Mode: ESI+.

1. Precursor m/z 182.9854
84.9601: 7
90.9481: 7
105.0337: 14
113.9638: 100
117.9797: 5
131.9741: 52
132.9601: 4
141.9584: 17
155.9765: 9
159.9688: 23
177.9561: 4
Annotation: Likely inorganic or metal-containing ion. RT = 3.2 min

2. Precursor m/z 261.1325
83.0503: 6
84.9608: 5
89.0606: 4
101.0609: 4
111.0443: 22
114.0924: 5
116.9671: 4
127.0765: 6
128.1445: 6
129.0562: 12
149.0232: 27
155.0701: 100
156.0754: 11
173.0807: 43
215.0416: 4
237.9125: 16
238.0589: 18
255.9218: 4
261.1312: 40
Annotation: Reads as magnesium adduct ion (MgC12H19N3O2+). RT = 3.2 min

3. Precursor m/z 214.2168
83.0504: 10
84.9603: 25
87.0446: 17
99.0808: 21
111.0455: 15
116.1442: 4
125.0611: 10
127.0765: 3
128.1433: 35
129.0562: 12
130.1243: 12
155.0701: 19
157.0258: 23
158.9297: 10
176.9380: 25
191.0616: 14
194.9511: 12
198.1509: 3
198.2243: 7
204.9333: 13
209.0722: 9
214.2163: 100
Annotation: Likely formula C13H27NO ([M+H]+, ion C13H28NO+). Some main peaks are unassigned, so the spectrum may be mixed. RT = 3.2 min

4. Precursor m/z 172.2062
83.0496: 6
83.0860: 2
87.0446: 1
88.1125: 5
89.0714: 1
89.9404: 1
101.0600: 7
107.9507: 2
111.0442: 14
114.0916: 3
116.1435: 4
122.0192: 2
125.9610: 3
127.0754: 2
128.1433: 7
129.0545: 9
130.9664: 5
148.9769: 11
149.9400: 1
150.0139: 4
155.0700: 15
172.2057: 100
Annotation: Tentative composition C11H26N+. The call may need more than this one scan. RT = 3.2 min

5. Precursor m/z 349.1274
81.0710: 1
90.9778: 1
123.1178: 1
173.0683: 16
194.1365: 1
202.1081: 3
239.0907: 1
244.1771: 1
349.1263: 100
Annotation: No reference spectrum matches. Formula: undetermined. By mass alone: 123.1178 C9H15+, 81.0710 C6H9+. RT = 3.2 min

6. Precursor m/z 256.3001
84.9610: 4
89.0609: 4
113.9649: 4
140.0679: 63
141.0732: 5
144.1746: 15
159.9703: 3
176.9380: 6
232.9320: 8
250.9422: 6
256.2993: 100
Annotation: Tentative composition C17H38N+. The call may need more than this one scan. RT = 3.2 min

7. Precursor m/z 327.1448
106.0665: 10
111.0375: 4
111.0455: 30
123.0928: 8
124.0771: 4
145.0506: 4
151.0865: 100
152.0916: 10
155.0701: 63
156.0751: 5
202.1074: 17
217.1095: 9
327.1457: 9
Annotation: Tentative composition C14H24NaO7+. This ion alone may not settle the call. Some main peaks are unassigned, so the spectrum may be mixed. RT = 3.3 min

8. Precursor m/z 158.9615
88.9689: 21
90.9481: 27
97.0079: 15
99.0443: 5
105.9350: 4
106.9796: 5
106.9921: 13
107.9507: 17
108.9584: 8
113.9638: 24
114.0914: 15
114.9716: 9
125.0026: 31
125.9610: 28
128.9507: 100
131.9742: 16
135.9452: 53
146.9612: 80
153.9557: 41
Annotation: Likely inorganic or metal-containing ion. RT = 3.3 min

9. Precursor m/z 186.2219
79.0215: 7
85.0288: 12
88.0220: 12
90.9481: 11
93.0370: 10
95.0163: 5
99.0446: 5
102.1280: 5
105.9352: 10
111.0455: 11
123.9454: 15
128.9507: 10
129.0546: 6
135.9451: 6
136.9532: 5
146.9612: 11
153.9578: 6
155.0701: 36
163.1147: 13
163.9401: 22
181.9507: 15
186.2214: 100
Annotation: The ion is C12H28N+. Possibly formed in the source. Some main peaks are unassigned, so the spectrum may be mixed. RT = 3.3 min

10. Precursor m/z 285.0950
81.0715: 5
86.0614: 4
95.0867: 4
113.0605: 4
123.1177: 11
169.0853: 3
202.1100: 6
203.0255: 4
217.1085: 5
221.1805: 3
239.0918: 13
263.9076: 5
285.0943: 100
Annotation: Tentative composition C11H18NaO7+. This ion alone may not settle the call. RT = 3.3 min

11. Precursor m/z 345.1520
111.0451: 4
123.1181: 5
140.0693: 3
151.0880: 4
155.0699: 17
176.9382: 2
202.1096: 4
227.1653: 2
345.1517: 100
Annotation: Tentative composition C16H25O8+. This scan alone may not settle the call. RT = 3.3 min

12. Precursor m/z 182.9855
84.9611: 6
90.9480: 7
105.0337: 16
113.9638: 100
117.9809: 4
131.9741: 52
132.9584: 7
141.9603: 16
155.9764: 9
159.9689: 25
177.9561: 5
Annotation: Likely inorganic or metal-containing ion. RT = 3.3 min

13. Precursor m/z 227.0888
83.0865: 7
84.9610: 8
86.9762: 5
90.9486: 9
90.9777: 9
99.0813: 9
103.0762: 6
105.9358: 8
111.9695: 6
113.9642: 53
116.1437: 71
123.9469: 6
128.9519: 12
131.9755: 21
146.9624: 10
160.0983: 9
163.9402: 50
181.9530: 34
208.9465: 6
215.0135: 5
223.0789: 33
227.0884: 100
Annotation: Tentative composition C9H16NaO5+. The call may need more than this one scan. Some main peaks are unassigned, so the spectrum may be mixed. RT = 3.3 min

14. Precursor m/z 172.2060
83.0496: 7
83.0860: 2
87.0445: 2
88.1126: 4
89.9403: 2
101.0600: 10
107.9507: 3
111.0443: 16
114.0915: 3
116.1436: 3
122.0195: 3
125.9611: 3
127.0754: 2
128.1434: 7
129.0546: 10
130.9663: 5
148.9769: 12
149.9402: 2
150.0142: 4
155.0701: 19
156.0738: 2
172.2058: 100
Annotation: Tentative composition C11H26N+. The call may need more than this one scan. RT = 3.3 min

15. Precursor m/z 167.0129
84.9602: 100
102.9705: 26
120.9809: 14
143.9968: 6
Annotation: Likely inorganic or metal-containing ion. RT = 3.3 min

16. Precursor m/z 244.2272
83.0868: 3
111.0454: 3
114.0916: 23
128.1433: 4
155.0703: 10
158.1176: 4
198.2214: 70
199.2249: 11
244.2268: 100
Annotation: Likely formula C14H29NO2 ([M+H]+, ion C14H30NO2+). Class: Carboxylic acids and derivatives. This scan alone may not settle the call. RT = 3.3 min

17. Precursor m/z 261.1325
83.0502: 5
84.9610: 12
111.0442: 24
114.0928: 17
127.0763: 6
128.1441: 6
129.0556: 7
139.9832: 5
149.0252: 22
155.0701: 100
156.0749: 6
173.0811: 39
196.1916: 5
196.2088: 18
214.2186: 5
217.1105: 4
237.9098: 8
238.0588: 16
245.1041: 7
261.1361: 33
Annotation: Reads as magnesium adduct ion (MgC12H19N3O2+). RT = 3.3 min

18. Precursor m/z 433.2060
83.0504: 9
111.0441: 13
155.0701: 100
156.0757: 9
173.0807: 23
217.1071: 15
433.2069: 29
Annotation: Tentatively 1,4,7,14,17,20-hexaoxacyclohexacosane-8,13,21,26-tetrone, O=C1CCCCC(=O)OCCOCCOC(=O)CCCCC(=O)OCCOCCO1 (C20H32O10, [M+H]+). Class: Carboxylic acids and derivatives. RT = 3.3 min.
Structure candidates for C20H32O10 [M+H]+, most likely first: 1,4,7,14,17,20-hexaoxacyclohexacosane-8,13,21,26-tetrone, O=C1CCCCC(=O)OCCOCCOC(=O)CCCCC(=O)OCCOCCO1 0.66 | something else 0.34

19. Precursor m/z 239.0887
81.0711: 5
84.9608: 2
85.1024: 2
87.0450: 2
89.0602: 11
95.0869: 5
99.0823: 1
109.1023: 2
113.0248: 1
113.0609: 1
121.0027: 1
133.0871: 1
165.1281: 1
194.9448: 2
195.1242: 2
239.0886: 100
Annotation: Tentatively Lactone G (AA-DEG), O=C1CCCCC(=O)OCCOCCO1 (C10H16O5, [M+Na]+). This ion alone may not settle the call. RT = 3.4 min

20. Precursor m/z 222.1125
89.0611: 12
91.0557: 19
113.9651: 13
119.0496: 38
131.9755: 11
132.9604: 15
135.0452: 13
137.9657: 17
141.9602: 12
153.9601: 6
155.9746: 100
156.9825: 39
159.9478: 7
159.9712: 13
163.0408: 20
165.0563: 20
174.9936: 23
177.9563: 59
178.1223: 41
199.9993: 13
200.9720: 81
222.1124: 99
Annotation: The ion is C12H16NO3+. Some main peaks are unassigned, so the spectrum may be mixed. RT = 3.4 min

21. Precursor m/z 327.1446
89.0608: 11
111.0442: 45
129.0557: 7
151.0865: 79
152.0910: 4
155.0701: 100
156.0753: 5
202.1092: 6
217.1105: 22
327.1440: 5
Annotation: Likely formula C14H24O7 ([M+Na]+, ion C14H24NaO7+). This ion alone may not settle the call. RT = 3.4 min

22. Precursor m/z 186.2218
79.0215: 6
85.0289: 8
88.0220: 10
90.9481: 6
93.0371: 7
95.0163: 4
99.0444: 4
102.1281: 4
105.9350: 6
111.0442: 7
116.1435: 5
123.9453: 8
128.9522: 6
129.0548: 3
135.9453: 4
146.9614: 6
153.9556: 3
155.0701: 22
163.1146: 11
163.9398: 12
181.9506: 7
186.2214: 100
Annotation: Tentative composition C12H28N+. The call may need more than this one scan. RT = 3.4 min

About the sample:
Source: Homo sapiens
Acquired on: Q Exactive
Preparation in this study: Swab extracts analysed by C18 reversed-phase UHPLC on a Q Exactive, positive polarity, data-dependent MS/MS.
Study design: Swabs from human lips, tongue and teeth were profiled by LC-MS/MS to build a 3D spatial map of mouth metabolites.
Material: mouth swab
Method: C18 RP-UHPLC, Q Exactive, positive mode
Study: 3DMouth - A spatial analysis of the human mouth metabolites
